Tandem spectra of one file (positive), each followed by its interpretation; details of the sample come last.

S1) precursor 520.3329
major (> 50 %): m/z 503.3066 [C22H47O12+ (loss of NH3)], 520.3327 [precursor]
moderate (15–50 %): m/z 89.0591 [C4H9O2+ (piece *CCOCCO)], 133.0853 [C6H13O3+ (piece *CCOCCOCCO)], 177.1120 [C8H17O4+ (piece *CCOCCOCCOCCO)], 504.3115
minor (≤ 15 %): m/z 134.0873, 175.0954, 221.1381 [C10H21O5+ (piece *CCOCCOCCOCCOCCO)], 265.1654, 309.1906, 353.2167, 415.2512, 459.2808, 505.3098
Identity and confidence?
Likely undecaethylene glycol, OCCOCCOCCOCCOCCOCCOCCOCCOCCOCCOCCO (C22H46O12, [M+NH4]+). Class: Organooxygen compounds. Retention time: 3.1 min.
Chance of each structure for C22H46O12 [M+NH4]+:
  undecaethylene glycol, OCCOCCOCCOCCOCCOCCOCCOCCOCCOCCOCCO: 0.86
  something else: 0.14

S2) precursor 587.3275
major (> 50 %): m/z 587.3277 [precursor]
moderate (15–50 %): m/z 89.0592 [C4H9O2+], 133.0849 [C6H13O3+]
minor (≤ 15 %): m/z 87.0433 [C4H7O2+], 99.0437 [C5H7O2+], 111.0434 [C6H7O2+], 125.0584 [C7H9O2+], 129.0535 [C6H9O3+], 131.0712, 134.0887, 155.0696 [C8H11O3+], 173.0791, 177.1111 [C8H17O4+], 195.1223 [C8H19O5+], 199.0974, 221.1373 [C10H21O5+], 239.1487 [C10H23O6+], 243.1233 [C12H19O5+], 261.1293, 287.1487 [C14H23O6+], 305.1574 [C14H25O7+], 331.1784, 349.1817, 393.2107 [C18H33O9+], 437.2377 [C20H37O10+], 455.2495 [C20H39O11+], 499.2791, 543.3011 [C24H47O13+ (loss of C2H4O)]
Annotation?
Ion C26H51O14+, likely [M+H]+ of C26H50O14; structure open. Retention time: 3.1 min.

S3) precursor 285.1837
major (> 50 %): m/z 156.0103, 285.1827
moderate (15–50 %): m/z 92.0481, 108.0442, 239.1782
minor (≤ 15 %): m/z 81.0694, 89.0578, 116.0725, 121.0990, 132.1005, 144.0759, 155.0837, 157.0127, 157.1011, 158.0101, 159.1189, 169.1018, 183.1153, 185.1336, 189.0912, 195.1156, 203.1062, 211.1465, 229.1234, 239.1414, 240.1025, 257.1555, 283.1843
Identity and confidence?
Ion formula probably C19H25O2+. This scan alone may not settle the call. Retention time: 3.1 min.

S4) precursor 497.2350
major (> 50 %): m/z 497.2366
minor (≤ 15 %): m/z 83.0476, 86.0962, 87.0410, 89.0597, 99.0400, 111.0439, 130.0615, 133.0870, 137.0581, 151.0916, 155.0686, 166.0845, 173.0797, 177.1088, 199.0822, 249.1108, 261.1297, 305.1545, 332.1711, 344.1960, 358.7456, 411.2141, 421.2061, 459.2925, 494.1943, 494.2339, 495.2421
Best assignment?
Fragments with one fitting formula: 111.0439 C6H7O2+, 89.0597 C4H9O2+, 86.0962 C5H12N+. Often a marker: 89.0597 (polyethylene glycol unit); isomers are possible. No formula scored well. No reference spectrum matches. Retention time: 3.0 min.

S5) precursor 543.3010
major (> 50 %): m/z 543.3013 [precursor]
moderate (15–50 %): m/z 89.0587 [C4H9O2+], 133.0852 [C6H13O3+]
minor (≤ 15 %): m/z 83.0472, 85.0279 [C4H5O2+], 87.0429 [C4H7O2+], 99.0422, 111.0437 [C6H7O2+], 125.0589 [C7H9O2+], 131.0708 [C6H11O3+], 151.0968 [C6H15O4+], 155.0707 [C8H11O3+], 173.0815, 175.0959 [C8H15O4+], 177.1126 [C8H17O4+], 195.1221 [C8H19O5+], 199.0959 [C10H15O4+], 217.1073 [C10H17O5+], 221.1355, 239.1497 [C10H23O6+], 243.1193, 261.1318 [C12H21O6+], 287.1498 [C14H23O6+], 305.1614, 349.1851 [C16H29O8+], 437.2356 [C20H37O10+], 455.2491 [C20H39O11+ (loss of C4H8O2)], 499.2741 [C22H43O12+ (loss of C2H4O)]
Best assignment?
Ion C24H47O13+, likely [M+H]+ of C24H46O13; structure open. Retention time: 3.0 min.

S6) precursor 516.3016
major (> 50 %): m/z 499.2743 [C22H43O12+ (loss of NH3)], 516.3013 [precursor]
moderate (15–50 %): m/z 89.0584, 133.0859 [C6H13O3+], 500.2814
minor (≤ 15 %): m/z 87.0426, 99.0427, 111.0437 [C6H7O2+], 125.0604, 129.0550, 134.0898, 155.0703 [C8H11O3+], 173.0800, 175.0967, 177.1116 [C8H17O4+], 217.1084, 221.1386, 261.1353, 305.1601, 411.2281, 455.2500, 501.2819
Which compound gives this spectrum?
Ion C22H46NO12+, likely [M+NH4]+ of C22H42O12; structure open. Retention time: 2.9 min.
Chance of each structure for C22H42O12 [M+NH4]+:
  OCCOCCOCCOCCOC1COC2C(OCCOCCOCCOCCO)COC12: 0.46
  O=C(CCCCC(=O)OCCOCCOCCOCCO)OCCOCCOCCOCCO: 0.07
  something else: 0.47

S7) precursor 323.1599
major (> 50 %): m/z 224.0919 [C11H14NO4+ (loss of C5H9NO)]
minor (≤ 15 %): m/z 123.0441 [C7H7O2+], 150.0555, 151.0753 [C9H11O2+], 156.0453, 178.0853 [C10H12NO2+], 179.0847, 196.0607, 225.0932, 321.0528, 323.1594 [precursor]
What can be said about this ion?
Ion C16H23N2O5+, likely [M+H]+ of C16H22N2O5; structure open. This scan alone may not settle the call. Retention time: 3.0 min.

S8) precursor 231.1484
major (> 50 %): m/z 231.1488 [precursor]
moderate (15–50 %): m/z 111.0913 [C6H11N2+], 121.0639 [C8H9O+]
minor (≤ 15 %): m/z 86.0951, 90.0531, 93.0702, 104.0568, 105.0486, 112.0918, 120.0463, 122.0680, 124.9920, 132.1008, 138.0645, 139.0791, 141.0916, 143.9875, 168.1047, 173.0905, 175.0508, 177.0243, 186.0577, 188.0427, 191.0796, 195.0607, 196.1316, 214.1406, 219.0569
What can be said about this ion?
Ion C14H19N2O+, likely [M+H]+ of C14H18N2O; structure open. This scan alone may not settle the call. Retention time: 2.9 min.

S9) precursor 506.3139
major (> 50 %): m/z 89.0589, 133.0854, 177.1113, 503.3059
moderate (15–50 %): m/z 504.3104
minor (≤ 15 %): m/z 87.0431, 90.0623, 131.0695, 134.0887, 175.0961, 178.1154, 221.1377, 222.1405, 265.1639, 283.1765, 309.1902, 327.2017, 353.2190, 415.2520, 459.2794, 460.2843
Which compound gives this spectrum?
Fragments with one fitting formula: 89.0589 C4H9O2+, 87.0431 C4H7O2+. Often a marker: 89.0589 (polyethylene glycol unit); isomers are possible. No formula scored well. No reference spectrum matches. Retention time: 3.0 min.

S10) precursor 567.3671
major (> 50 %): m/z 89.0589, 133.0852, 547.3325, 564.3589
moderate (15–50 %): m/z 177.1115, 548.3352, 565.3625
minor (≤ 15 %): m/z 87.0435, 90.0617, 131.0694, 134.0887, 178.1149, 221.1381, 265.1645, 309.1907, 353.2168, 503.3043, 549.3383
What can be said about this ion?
Fragments with one fitting formula: 89.0589 C4H9O2+, 87.0435 C4H7O2+. Often a marker: 89.0589 (polyethylene glycol unit); isomers are possible. No formula scored well. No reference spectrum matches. Retention time: 3.1 min.

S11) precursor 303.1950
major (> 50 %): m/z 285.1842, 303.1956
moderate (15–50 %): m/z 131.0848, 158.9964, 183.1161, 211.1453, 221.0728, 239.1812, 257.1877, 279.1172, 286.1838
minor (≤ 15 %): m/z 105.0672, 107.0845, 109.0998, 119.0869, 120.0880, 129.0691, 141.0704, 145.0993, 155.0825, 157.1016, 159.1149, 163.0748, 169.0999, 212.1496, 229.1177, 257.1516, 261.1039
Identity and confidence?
The ion is C19H27O3+. Retention time: 3.1 min.

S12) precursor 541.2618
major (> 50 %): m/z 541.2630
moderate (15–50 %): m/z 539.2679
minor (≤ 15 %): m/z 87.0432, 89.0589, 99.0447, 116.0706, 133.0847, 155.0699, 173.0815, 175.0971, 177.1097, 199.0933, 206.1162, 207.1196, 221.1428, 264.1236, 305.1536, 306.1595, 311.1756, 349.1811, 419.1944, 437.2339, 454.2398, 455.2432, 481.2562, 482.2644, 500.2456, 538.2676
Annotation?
Ion formula probably C22H46KO12+. This scan alone may not settle the call. Retention time: 3.0 min.

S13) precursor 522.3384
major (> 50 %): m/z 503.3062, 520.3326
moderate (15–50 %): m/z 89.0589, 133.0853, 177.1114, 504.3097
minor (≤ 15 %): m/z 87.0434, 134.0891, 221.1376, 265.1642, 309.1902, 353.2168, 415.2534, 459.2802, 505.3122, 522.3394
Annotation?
Tentatively undecaethylene glycol, OCCOCCOCCOCCOCCOCCOCCOCCOCCOCCOCCO (C22H46O12, [M+NH4]+). What was isolated is the M+2 isotope of that ion. Retention time: 3.0 min.

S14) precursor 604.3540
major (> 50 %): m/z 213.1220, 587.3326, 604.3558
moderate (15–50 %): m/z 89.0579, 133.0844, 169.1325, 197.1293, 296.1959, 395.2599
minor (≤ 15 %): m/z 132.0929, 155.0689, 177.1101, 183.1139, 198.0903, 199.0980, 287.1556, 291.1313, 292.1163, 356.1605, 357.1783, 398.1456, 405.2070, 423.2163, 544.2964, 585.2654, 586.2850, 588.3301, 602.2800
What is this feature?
The ion is C26H54NO14+. This scan alone may not settle the call. Retention time: 3.0 min.

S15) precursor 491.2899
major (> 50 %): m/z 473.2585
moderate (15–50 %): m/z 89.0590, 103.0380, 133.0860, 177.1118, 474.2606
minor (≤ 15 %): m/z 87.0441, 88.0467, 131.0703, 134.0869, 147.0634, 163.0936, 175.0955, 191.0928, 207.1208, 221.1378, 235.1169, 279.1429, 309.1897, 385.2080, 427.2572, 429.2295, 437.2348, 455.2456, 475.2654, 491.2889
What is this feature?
Fragments with one fitting formula: 133.0860 C6H13O3+, 131.0703 C6H11O3+, 103.0380 C4H7O3+, 89.0590 C4H9O2+, 87.0441 C4H7O2+. Often a marker: 133.0860 (polyethylene glycol unit), 89.0590 (polyethylene glycol unit); isomers are possible. No formula scored well. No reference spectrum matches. Retention time: 3.0 min.

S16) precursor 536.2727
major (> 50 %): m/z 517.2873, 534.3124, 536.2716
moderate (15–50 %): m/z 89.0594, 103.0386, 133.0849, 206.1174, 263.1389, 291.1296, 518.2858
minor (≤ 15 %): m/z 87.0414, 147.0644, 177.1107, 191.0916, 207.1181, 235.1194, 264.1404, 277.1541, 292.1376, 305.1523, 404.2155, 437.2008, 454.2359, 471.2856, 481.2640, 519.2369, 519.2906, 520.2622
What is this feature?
Fragments with one fitting formula: 103.0386 C4H7O3+, 89.0594 C4H9O2+. Often a marker: 89.0594 (polyethylene glycol unit); isomers are possible. No formula scored well. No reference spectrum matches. Retention time: 3.0 min.

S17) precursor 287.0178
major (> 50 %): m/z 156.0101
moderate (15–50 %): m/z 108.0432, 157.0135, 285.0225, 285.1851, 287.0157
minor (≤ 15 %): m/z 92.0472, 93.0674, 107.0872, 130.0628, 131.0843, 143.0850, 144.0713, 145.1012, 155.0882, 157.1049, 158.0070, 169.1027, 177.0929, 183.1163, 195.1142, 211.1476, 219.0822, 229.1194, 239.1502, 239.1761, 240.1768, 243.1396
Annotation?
No formula scored well. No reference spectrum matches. Retention time: 3.1 min.

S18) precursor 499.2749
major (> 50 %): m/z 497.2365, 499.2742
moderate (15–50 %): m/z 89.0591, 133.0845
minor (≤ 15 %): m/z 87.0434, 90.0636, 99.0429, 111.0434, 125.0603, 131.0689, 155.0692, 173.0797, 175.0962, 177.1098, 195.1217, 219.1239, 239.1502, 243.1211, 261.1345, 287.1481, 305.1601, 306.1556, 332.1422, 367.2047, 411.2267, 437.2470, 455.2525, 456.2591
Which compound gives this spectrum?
Ion formula probably C22H43O12+. This scan alone may not settle the call. Retention time: 2.9 min.

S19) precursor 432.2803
major (> 50 %): m/z 415.2537 [C18H39O10+ (loss of NH3)]
moderate (15–50 %): m/z 89.0589 [C4H9O2+ (piece *CCOCCO)], 133.0851 [C6H13O3+ (piece *CCOCCOCCO)], 177.1114 [C8H17O4+ (piece *CCOCCOCCOCCO)], 416.2570, 432.2805 [precursor]
minor (≤ 15 %): m/z 134.0890, 221.1376 [C10H21O5+ (piece *CCOCCOCCOCCOCCO)], 265.1635, 309.1909, 327.2004, 371.2279, 417.2599
Which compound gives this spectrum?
Likely Nonaethylene glycol, OCCOCCOCCOCCOCCOCCOCCOCCOCCO (C18H38O10, [M+NH4]+). Retention time: 2.9 min.
Chance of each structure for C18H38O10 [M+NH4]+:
  Nonaethylene glycol, OCCOCCOCCOCCOCCOCCOCCOCCOCCO: 0.87
  something else: 0.13

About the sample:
Source: Homo sapiens
Instrument: maXis
Study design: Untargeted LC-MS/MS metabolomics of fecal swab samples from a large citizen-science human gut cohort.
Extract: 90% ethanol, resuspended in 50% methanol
Clinical group: unhealthy (not otherwise specified)
Material: feces
Title: AmericanGut3K dataset
Keywords: Fecal
